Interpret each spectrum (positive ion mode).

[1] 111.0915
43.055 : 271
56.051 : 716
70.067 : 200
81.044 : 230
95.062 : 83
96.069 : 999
Best ion formula, uncertain: C6H11N2+. This scan alone may not settle the call. It comes off at 7.4 min.

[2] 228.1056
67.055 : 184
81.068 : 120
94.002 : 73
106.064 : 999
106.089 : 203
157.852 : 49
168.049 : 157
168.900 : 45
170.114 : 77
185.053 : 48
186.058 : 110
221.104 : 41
Ion formula C11H18NO2S+; adduct and structure open. This scan alone may not settle the call. It comes off at 8.4 min.

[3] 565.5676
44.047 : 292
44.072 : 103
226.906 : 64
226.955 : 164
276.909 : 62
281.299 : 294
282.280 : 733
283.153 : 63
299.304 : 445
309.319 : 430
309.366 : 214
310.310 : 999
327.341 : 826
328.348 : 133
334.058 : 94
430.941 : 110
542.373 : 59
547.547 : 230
Best ion formula, uncertain: C36H73N2O2+. This scan alone may not settle the call. Some main peaks are unassigned, so the spectrum may be mixed. It comes off at 7.9 min.

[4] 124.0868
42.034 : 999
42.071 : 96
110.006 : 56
Best ion formula, uncertain: C6H10N3+. It comes off at 8.5 min.
Structure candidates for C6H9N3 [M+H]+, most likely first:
benzene-1,3,5-triamine, Nc1cc(N)cc(N)c1: 26%
none of these: 74%
Fragment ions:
m/z 42.034 C2H4N+ loss of C4H6N2

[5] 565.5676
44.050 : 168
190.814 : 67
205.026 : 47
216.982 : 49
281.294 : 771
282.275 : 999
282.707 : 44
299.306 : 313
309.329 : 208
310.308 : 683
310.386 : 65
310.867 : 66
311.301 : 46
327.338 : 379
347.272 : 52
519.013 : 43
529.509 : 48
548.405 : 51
Ion formula C36H73N2O2+; adduct and structure open. This scan alone may not settle the call. It comes off at 8.5 min.

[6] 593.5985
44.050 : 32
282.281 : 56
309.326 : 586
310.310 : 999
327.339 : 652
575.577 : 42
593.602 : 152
Tentatively CCCCCCCCCCCCCCCCCC(=O)NCCNC(=O)CCCCCCCCCCCCCCCCC or a related isomer (C38H76N2O2, [M+H]+). This scan alone may not settle the call. It comes off at 7.4 min.
Structure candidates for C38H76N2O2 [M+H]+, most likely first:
CCCCCCCCCCCCCCCCCC(=O)NCCNC(=O)CCCCCCCCCCCCCCCCC: 61%
none of these: 39%
Fragment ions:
m/z 309.326 C20H41N2+
m/z 310.310 C20H40NO+
m/z 593.602 precursor

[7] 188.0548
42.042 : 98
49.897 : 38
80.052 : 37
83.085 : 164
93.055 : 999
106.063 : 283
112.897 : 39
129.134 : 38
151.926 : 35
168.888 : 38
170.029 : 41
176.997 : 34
Low-mass fragments fit 93.055 C3H9O3+. No confident formula. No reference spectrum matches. It comes off at 7.3 min.

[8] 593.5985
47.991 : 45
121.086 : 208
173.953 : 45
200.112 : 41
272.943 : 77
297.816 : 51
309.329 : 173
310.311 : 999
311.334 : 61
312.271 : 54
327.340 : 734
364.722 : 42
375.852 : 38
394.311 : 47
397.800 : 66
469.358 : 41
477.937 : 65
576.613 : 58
Tentatively CCCCCCCCCCCCCCCCCC(=O)NCCNC(=O)CCCCCCCCCCCCCCCCC or a related isomer (C38H76N2O2, [M+H]+). It comes off at 8.6 min.

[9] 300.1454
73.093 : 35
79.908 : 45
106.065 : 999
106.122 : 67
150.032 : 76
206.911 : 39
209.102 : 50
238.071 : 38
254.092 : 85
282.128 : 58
Low-mass fragments fit 106.065 C7H8N+. Formula candidates: C14H22NO6+ 0.42. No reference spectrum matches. It comes off at 7.6 min.

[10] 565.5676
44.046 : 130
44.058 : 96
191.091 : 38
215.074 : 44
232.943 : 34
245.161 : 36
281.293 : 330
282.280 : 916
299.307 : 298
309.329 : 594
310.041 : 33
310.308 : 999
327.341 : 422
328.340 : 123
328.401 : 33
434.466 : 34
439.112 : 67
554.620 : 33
Best ion formula, uncertain: C36H73N2O2+. This scan alone may not settle the call. It comes off at 8.1 min.

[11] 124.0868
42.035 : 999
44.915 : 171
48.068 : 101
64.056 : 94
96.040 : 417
Best ion formula, uncertain: C6H10N3+. This scan alone may not settle the call. It comes off at 8.3 min.

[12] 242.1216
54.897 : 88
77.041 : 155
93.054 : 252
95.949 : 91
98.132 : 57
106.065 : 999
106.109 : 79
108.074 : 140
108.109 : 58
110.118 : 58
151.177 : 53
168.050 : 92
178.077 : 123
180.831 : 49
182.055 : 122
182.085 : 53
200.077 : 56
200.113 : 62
Best ion formula, uncertain: C12H20NO2S+. It comes off at 8.2 min.
Fragment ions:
m/z 77.041 C3H9S+
m/z 106.065 C7H8N+

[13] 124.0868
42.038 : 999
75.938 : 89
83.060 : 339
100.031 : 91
Best ion formula, uncertain: C6H10N3+. This scan alone may not settle the call. Some main peaks are unassigned, so the spectrum may be mixed. It comes off at 8.1 min.

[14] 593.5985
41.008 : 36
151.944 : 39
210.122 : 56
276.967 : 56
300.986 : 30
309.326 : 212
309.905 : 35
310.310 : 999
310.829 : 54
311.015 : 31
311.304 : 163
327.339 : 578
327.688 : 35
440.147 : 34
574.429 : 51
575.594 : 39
Ion formula C38H77N2O2+; adduct and structure open. This scan alone may not settle the call. It comes off at 7.9 min.
Structure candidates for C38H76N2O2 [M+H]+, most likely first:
CCCCCCCCCCCCCCCCCC(=O)NCCNC(=O)CCCCCCCCCCCCCCCCC: 35%
CC(C)CCCCCCCCCCCCCCC(=O)NCCNC(=O)CCCCCCCCCCCCCCC(C)C: 14%
none of these: 51%
Fragment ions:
m/z 309.326 C20H41N2+
m/z 310.310 C20H40NO+
m/z 311.304 C19H39N2O+

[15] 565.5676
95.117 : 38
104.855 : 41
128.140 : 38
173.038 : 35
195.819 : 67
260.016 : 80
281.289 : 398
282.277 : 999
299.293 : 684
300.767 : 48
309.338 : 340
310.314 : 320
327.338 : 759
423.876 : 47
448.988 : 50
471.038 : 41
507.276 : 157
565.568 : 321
Best ion formula, uncertain: C36H73N2O2+. It comes off at 8.2 min.
Structure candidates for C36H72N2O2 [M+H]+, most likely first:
N-[4-(hexadecanoylamino)butyl]hexadecanamide, CCCCCCCCCCCCCCCC(=O)NCCCCNC(=O)CCCCCCCCCCCCCCC: 29%
N-[2-(hexadecanoylamino)ethyl]octadecanamide, CCCCCCCCCCCCCCCCCC(=O)NCCNC(=O)CCCCCCCCCCCCCCC: 23%
none of these: 48%
Fragment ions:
m/z 282.277 C18H36NO+
m/z 299.293 C19H39O2+
m/z 565.568 precursor

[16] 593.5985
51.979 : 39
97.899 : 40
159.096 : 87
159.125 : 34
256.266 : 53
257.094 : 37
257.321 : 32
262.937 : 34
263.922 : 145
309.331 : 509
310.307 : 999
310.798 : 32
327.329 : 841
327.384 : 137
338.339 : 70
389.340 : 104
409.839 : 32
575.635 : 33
Ion formula C38H77N2O2+; adduct and structure open. This scan alone may not settle the call. Some main peaks are unassigned, so the spectrum may be mixed. It comes off at 8.0 min.

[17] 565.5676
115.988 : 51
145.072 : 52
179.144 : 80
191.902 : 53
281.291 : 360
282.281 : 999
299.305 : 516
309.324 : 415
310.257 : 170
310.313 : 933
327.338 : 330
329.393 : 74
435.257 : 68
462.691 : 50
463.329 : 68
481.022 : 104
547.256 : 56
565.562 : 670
Ion formula C36H73N2O2+; adduct and structure open. This scan alone may not settle the call. It comes off at 8.3 min.

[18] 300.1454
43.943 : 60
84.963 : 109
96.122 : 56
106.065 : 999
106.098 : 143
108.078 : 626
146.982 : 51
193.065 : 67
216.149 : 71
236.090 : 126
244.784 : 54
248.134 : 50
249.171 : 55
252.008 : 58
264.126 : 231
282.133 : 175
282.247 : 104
Mass differences fit H2O to 282.133. Low-mass fragments fit 106.098 C3H12N3O+, 106.065 C7H8N+. No confident formula. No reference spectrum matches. It comes off at 8.0 min.

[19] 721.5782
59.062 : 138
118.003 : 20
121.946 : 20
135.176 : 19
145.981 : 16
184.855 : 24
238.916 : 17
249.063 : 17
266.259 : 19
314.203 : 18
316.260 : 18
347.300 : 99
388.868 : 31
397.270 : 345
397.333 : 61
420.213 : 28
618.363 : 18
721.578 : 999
Best ion formula, uncertain: C42H82NaO5S+. This ion alone may not settle the call. It comes off at 8.6 min.

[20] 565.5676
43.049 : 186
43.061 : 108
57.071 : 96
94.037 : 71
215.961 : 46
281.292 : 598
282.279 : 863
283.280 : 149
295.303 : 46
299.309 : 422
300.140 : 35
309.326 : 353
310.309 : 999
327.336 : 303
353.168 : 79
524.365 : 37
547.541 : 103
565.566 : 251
Ion C36H73N2O2+, likely [M+H]+ of C36H72N2O2; structure open. This scan alone may not settle the call. It comes off at 7.8 min.
Structure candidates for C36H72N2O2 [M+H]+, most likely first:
N-[2-(hexadecanoylamino)ethyl]octadecanamide, CCCCCCCCCCCCCCCCCC(=O)NCCNC(=O)CCCCCCCCCCCCCCC: 27%
N-[4-(hexadecanoylamino)butyl]hexadecanamide, CCCCCCCCCCCCCCCC(=O)NCCCCNC(=O)CCCCCCCCCCCCCCC: 6%
none of these: 67%
Fragment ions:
m/z 282.279 C18H36NO+
m/z 309.326 C20H41N2+
m/z 310.309 C20H40NO+
m/z 327.336 C20H43N2O+
m/z 565.566 precursor

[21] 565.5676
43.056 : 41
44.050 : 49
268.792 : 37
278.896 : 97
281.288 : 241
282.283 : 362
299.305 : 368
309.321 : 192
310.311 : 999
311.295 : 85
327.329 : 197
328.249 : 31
Ion formula C36H73N2O2+; adduct and structure open. This scan alone may not settle the call. It comes off at 7.3 min.

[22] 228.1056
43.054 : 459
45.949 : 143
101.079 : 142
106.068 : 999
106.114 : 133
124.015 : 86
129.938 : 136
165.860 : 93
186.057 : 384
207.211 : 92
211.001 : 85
Mass differences fit C3H6 to 186.057. Formula candidates: C11H18NO2S+ 0.57. The first would be C11H17NO2S as [M+H]+. Under C11H18NO2S+: fragment formulas: 186.057 C8H12NO2S+, 106.068 C4H12NS+, 43.054 C3H7+. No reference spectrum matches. It comes off at 7.9 min.

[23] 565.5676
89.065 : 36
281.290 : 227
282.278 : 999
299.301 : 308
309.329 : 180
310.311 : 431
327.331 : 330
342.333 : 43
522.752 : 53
Ion formula C36H73N2O2+; adduct and structure open. This scan alone may not settle the call. It comes off at 7.5 min.

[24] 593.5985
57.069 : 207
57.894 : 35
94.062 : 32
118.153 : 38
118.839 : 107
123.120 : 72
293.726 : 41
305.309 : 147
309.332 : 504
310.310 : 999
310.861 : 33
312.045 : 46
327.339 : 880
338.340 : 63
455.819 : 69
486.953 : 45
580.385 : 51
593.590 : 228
Ion formula C38H77N2O2+; adduct and structure open. This scan alone may not settle the call. It comes off at 8.2 min.

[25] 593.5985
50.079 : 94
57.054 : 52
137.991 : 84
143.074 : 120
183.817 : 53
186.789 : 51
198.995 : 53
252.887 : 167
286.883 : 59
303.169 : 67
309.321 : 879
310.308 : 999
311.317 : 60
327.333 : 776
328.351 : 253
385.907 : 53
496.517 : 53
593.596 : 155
Best ion formula, uncertain: C38H77N2O2+. This scan alone may not settle the call. Some main peaks are unassigned, so the spectrum may be mixed. It comes off at 8.4 min.

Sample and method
Species: Canis lupus familiaris
Run details: method: LC-QTOF CSH column, positive mode, MS/MS; material: ileum contents (pooled)
Study: Metabolomics Workbench ST000328 - GNPS - Primary metabolites at different points along dog gastrointestinal tract (CSH chromatography)
Tags: Metabolomics Workbench, ST000328, Metabolomics
